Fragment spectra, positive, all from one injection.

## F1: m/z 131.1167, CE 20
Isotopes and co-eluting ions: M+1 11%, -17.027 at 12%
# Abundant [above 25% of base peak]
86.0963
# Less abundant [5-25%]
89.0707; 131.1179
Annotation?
C6H15N2O+; most likely C6H14N2O as [M+H]+. No structure assigned. A better scan would help confirm this. Confidence 0.83. RT 35.0 min.
Fragment ions: m/z 86.0963 C5H12N+; m/z 89.0707 C3H9N2O+; m/z 131.1179 C6H15N2O+ (precursor)

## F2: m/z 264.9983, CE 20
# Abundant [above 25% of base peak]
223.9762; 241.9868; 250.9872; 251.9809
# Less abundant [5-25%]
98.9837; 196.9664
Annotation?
Likely inorganic or metal-containing ion. Confidence 0.80. RT 33.7 min.

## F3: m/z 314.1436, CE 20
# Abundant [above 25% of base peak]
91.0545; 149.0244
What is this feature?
Tentative composition C19H21O4+. What was isolated is the M+1 isotope of that ion. Confidence 0.53. RT 34.7 min.

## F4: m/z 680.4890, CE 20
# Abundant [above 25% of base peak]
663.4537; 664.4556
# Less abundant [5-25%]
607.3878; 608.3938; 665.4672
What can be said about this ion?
Tentative composition C42H67NO4P+. Confidence 0.67. RT 34.0 min.
Fragment ions: m/z 607.3878 C38H56O4P+; m/z 663.4537 C42H64O4P+

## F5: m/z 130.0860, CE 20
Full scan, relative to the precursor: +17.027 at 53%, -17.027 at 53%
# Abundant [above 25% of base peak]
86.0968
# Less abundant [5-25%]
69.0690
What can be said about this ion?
Composition C6H12NO2+; not identified further. Confidence 1.00. RT 32.1 min.
Fragment ions: m/z 69.0690 C5H9+; m/z 86.0968 C5H12N+

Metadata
Species: Homo sapiens
Acquired on: Bruker Impact II QqTOF
Sample metadata: material: serum; method: HILIC; SeQuant ZIC-pHILIC Column; Bruker Impact II QqTOF; clinical group: compensated NAFLD-related cirrhosis; chromatography: HILIC; SeQuant ZIC-pHILIC Column
Title: Cirrhosis-related metabolomics study
